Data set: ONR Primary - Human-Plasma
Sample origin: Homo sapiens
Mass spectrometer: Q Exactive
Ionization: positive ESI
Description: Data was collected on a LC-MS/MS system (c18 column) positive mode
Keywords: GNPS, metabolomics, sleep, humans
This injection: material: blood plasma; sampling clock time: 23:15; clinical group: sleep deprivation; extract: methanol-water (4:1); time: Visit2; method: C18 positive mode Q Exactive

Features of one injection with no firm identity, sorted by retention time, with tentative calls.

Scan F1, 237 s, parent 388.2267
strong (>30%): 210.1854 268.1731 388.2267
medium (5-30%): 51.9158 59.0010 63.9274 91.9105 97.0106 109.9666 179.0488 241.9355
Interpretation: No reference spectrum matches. Formula candidates: C18H34N3O4S+ 0.09.

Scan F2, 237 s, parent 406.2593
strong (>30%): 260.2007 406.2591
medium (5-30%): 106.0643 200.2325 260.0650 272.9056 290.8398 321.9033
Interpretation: Tentative composition C23H36NO5+. A better scan would help confirm this.
Peaks: 106.0643 C7H8N+ | 260.2007 C17H26NO+ | 406.2591 precursor

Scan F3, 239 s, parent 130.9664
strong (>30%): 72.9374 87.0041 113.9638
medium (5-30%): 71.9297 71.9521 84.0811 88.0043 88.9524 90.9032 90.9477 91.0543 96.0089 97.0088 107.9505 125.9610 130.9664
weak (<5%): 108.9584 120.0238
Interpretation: Likely inorganic or metal-containing ion.
